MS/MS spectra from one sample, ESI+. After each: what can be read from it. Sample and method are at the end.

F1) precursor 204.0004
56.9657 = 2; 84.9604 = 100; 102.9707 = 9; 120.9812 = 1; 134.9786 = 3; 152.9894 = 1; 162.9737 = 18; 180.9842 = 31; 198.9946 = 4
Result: Likely inorganic or metal-containing ion. Observed at 136 s.

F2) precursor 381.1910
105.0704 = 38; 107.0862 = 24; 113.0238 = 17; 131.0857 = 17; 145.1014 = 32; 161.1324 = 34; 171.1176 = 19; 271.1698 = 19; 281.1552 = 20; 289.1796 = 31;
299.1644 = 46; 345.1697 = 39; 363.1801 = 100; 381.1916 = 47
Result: C20H29O7+; most likely C20H28O7 as [M+H]+. No structure assigned. Observed at 136 s.
Peak formulas, by exact mass: 381.1916 C20H29O7+ precursor | 363.1801 C20H27O6+ (loss of H2O) | 345.1697 C20H25O5+ (loss of 2 H2O) | 299.1644 C19H23O3+ (loss of CH6O4) | 289.1796 C18H25O3+ (loss of C2H4O4) | 281.1552 C19H21O2+ | 271.1698 C18H23O2+ | 171.1176 C13H15+ | 161.1324 C12H17+ | 145.1014 C11H13+ | 131.0857 C10H11+ | 113.0238 C5H5O3+ | 107.0862 C8H11+ | 105.0704 C8H9+

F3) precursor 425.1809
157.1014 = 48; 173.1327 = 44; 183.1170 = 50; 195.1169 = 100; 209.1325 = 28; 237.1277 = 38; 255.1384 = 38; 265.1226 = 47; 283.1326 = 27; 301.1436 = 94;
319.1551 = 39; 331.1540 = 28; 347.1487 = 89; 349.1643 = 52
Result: Best ion formula, uncertain: C21H29O9+. Observed at 136 s.
Peak formulas, by exact mass: 349.1643 C19H25O6+ (loss of C2H4O3) | 347.1487 C19H23O6+ (loss of C2H6O3) | 331.1540 C19H23O5+ (loss of C2H6O4) | 319.1551 C18H23O5+ | 301.1436 C18H21O4+ | 283.1326 C18H19O3+ | 265.1226 C18H17O2+ | 255.1384 C17H19O2+ | 209.1325 C16H17+ | 195.1169 C15H15+ | 183.1170 C14H15+ | 173.1327 C13H17+ | 157.1014 C12H13+

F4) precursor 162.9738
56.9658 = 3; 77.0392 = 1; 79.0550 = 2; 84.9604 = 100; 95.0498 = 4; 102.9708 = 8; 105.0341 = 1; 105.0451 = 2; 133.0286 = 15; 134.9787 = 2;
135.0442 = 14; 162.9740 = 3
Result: Probably not a sample metabolite as such: calcium adduct ion, CaC3H7O3S+. Observed at 137 s.

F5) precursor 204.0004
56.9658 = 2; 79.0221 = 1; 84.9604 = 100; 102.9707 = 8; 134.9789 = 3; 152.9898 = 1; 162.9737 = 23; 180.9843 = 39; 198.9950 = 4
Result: Likely inorganic or metal-containing ion. Observed at 138 s.

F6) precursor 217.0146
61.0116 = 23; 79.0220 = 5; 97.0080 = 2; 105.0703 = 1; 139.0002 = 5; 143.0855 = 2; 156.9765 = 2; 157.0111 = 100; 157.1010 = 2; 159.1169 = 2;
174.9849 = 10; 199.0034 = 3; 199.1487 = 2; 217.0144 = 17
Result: Best ion formula, uncertain: C6H10NaO5S+. This spectrum alone may not be enough to confirm it. Observed at 138 s.
Peak formulas, by exact mass: 217.0144 C6H10NaO5S+ precursor | 157.0111 C4H6NaO5+ (loss of C2H4S) | 139.0002 C4H4NaO4+ (loss of C2H6OS) | 79.0220 C2H7OS+ | 61.0116 C2H5S+

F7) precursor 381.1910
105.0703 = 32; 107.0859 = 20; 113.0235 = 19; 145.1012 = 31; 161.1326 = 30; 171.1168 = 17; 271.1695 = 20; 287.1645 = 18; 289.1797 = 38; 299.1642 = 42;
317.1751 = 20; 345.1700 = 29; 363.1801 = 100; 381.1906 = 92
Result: C20H29O7+; most likely C20H28O7 as [M+H]+. No structure assigned. Observed at 139 s.
Peak formulas, by exact mass: 381.1906 C20H29O7+ precursor | 363.1801 C20H27O6+ (loss of H2O) | 345.1700 C20H25O5+ (loss of 2 H2O) | 317.1751 C19H25O4+ (loss of CH2O2 + H2O) | 299.1642 C19H23O3+ (loss of CH6O4) | 289.1797 C18H25O3+ (loss of C2H4O4) | 287.1645 C18H23O3+ (loss of C2H6O4) | 271.1695 C18H23O2+ | 171.1168 C13H15+ | 161.1326 C12H17+ | 145.1012 C11H13+ | 113.0235 C5H5O3+ | 107.0859 C8H11+ | 105.0703 C8H9+

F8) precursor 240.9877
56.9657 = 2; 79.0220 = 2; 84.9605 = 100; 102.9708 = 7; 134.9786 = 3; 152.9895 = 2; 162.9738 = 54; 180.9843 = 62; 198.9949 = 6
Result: Likely inorganic or metal-containing ion. Observed at 139 s.

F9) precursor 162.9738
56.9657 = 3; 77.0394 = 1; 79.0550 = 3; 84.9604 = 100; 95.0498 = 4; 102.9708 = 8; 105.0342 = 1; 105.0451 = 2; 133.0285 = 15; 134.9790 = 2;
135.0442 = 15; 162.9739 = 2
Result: Probably not a sample metabolite as such: calcium adduct ion, CaC3H7O3S+. Observed at 140 s.

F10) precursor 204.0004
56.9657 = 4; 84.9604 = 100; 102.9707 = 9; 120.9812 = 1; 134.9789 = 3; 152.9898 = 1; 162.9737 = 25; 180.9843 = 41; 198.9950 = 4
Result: Likely inorganic or metal-containing ion. Observed at 141 s.

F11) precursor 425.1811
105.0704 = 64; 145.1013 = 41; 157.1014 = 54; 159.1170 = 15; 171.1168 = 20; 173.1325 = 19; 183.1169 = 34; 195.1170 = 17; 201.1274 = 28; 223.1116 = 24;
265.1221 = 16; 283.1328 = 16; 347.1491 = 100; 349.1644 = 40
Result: Best ion formula, uncertain: C21H29O9+. Observed at 141 s.
Peak formulas, by exact mass: 349.1644 C19H25O6+ (loss of C2H4O3) | 347.1491 C19H23O6+ (loss of C2H6O3) | 283.1328 C18H19O3+ | 265.1221 C18H17O2+ | 223.1116 C16H15O+ | 201.1274 C14H17O+ | 195.1170 C15H15+ | 183.1169 C14H15+ | 173.1325 C13H17+ | 171.1168 C13H15+ | 159.1170 C12H15+ | 157.1014 C12H13+ | 145.1013 C11H13+ | 105.0704 C8H9+

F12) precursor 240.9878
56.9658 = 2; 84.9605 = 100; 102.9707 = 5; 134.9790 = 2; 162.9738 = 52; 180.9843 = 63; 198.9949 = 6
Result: Likely inorganic or metal-containing ion. Observed at 141 s.

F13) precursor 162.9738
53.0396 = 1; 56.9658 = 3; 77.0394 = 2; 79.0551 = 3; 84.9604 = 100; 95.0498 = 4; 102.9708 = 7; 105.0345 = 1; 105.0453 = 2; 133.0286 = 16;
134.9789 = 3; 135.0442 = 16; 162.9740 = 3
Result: Probably not a sample metabolite as such: calcium adduct ion, CaC3H7O3S+. Observed at 142 s.

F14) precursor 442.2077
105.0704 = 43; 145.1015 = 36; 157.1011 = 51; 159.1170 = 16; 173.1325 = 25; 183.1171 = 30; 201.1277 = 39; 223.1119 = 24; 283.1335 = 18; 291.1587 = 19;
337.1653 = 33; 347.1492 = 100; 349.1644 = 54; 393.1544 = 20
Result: Best ion formula, uncertain: C21H32NO9+. Observed at 142 s.
Peak formulas, by exact mass: 393.1544 C20H25O8+ (loss of CH7NO) | 349.1644 C19H25O6+ (loss of C2H7NO3) | 347.1492 C19H23O6+ (loss of C2H9NO3) | 337.1653 C18H25O6+ | 291.1587 C17H23O4+ | 283.1335 C18H19O3+ | 223.1119 C16H15O+ | 201.1277 C14H17O+ | 183.1171 C14H15+ | 173.1325 C13H17+ | 159.1170 C12H15+ | 157.1011 C12H13+ | 145.1015 C11H13+ | 105.0704 C8H9+

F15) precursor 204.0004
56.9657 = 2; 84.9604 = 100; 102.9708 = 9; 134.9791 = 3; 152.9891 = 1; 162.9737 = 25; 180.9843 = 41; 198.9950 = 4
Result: Likely inorganic or metal-containing ion. Observed at 143 s.

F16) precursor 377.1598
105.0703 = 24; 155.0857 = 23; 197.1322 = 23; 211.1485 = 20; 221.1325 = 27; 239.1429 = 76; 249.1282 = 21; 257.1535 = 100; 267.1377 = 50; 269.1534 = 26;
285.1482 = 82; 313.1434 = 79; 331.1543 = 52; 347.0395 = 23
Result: C20H25O7+; most likely C20H24O7 as [M+H]+. No structure assigned. Observed at 143 s.
Peak formulas, by exact mass: 331.1543 C19H23O5+ (loss of CH2O2) | 313.1434 C19H21O4+ (loss of CH2O2 + H2O) | 285.1482 C18H21O3+ (loss of C2H4O4) | 269.1534 C18H21O2+ | 267.1377 C18H19O2+ | 257.1535 C17H21O2+ | 249.1282 C18H17O+ | 239.1429 C17H19O+ | 221.1325 C17H17+ | 211.1485 C16H19+ | 197.1322 C15H17+ | 155.0857 C12H11+ | 105.0703 C8H9+

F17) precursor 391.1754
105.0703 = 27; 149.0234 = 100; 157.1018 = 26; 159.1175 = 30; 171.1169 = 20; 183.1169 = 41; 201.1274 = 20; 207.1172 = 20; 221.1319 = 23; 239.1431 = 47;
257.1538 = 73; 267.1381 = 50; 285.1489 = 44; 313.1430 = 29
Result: Formula candidates: C21H27O7+ 0.69. The first would be C21H26O7 as [M+H]+. If C21H27O7+: peaks explained: 313.1430 C19H21O4+, 285.1489 C18H21O3+, 267.1381 C18H19O2+, 257.1538 C17H21O2+, 239.1431 C17H19O+, 221.1319 C17H17+, 207.1172 C16H15+, 201.1274 C14H17O+, 183.1169 C14H15+, 171.1169 C13H15+, 159.1175 C12H15+, 157.1018 C12H13+, 149.0234 C8H5O3+, 105.0703 C8H9+. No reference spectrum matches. Observed at 144 s.

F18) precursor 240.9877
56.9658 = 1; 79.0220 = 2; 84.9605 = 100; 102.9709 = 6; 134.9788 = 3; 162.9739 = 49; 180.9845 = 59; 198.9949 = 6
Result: Likely inorganic or metal-containing ion. Observed at 144 s.

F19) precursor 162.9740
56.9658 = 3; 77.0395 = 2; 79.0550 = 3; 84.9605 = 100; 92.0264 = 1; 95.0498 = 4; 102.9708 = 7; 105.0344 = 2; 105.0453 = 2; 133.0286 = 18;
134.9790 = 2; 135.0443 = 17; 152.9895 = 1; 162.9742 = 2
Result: Probably not a sample metabolite as such: calcium adduct ion, CaC3H7O3S+. Observed at 144 s.

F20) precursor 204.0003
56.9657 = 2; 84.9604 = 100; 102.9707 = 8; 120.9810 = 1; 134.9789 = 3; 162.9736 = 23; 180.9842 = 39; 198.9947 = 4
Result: Likely inorganic or metal-containing ion. Observed at 145 s.

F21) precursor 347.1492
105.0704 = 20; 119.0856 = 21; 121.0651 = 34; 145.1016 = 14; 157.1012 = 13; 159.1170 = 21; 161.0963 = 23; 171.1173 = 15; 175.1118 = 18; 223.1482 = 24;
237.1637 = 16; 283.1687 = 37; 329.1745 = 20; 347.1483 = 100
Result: C19H23O6+; most likely C19H22O6 as [M+H]+. No structure assigned. Observed at 146 s.
Peak formulas, by exact mass: 347.1483 C19H23O6+ precursor | 223.1482 C17H19+ | 175.1118 C12H15O+ | 171.1173 C13H15+ | 161.0963 C11H13O+ | 159.1170 C12H15+ | 157.1012 C12H13+ | 145.1016 C11H13+ | 121.0651 C8H9O+ | 119.0856 C9H11+ | 105.0704 C8H9+
Structure candidates for C19H22O6 [M+H]+, most likely first: Abyssomicin C atrop, CC1CC(C)C(=O)C2=C3OC4C(C)CC3(OC2=O)C(C=CC1=O)C4O (0.24) | CC1=CC(=O)CC2C1CCC(C)C21CC(C2=CC(O)OC2=O)OC1=O (0.23) | CC1=CC(=O)CC2C1CCC(C)C21CC(C2=CC(=O)OC2O)OC1=O (0.11) | something else (0.42)

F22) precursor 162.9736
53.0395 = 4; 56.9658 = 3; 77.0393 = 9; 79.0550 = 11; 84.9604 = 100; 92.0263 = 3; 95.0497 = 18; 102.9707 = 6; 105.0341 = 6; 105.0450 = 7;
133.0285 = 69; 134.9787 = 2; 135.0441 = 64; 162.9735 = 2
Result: Probably not a sample metabolite as such: calcium adduct ion, CaC3H7O3S+. Observed at 147 s.

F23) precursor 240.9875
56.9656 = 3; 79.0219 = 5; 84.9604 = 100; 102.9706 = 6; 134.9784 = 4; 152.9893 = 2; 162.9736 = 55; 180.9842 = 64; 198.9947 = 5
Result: Likely inorganic or metal-containing ion. Observed at 147 s.

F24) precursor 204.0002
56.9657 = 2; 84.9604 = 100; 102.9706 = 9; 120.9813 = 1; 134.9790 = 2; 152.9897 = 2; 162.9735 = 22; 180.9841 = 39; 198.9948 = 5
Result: Likely inorganic or metal-containing ion. Observed at 148 s.

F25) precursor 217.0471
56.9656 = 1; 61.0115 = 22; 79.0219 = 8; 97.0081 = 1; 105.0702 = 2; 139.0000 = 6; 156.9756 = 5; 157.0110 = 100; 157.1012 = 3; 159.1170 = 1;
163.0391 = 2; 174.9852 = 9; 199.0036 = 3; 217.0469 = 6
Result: Composition C10H10NaO4+; not identified further. Another ion of the same compound would help confirm this. Some main peaks are unassigned, so the spectrum may be mixed. Observed at 148 s.

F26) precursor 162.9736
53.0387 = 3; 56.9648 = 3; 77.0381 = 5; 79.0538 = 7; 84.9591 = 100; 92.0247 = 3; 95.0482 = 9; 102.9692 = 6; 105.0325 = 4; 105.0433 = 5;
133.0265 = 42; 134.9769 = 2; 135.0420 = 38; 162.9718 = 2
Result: Probably not a sample metabolite as such: calcium adduct ion, CaC3H7O3S+. Observed at 149 s.

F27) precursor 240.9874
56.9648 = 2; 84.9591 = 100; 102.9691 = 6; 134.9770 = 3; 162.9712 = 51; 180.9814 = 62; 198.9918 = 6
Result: Likely inorganic or metal-containing ion. Observed at 149 s.

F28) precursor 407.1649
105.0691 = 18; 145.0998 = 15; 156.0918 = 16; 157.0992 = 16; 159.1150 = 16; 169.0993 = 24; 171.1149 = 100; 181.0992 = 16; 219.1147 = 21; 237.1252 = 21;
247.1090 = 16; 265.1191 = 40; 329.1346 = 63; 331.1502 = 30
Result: Formula candidates: C19H28NaO8+ 0.12. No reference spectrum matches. Observed at 152 s.

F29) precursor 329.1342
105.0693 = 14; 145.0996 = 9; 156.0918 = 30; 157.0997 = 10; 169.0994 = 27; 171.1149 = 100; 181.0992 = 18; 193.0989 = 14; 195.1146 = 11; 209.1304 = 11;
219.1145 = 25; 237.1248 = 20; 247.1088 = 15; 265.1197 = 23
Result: Best ion formula, uncertain: C17H22NaO5+. Another ion of the same compound would help confirm this. Observed at 152 s.
Peak formulas, by exact mass: 265.1197 C16H18NaO2+ (loss of CH2O2 + H2O) | 237.1248 C15H18NaO+ (loss of C2H4O4)

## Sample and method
Sample origin: Tabernaemontana coffeoides
Instrument: Q Exactive
Study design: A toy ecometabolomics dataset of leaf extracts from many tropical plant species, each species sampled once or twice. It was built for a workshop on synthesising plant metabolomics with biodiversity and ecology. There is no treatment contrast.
This injection: method: Q Exactive, reverse phase C18, ESI positive; material: leaves; extract: ethyl acetate (100%)
Data set: sdiv ecometabolomics toydataset
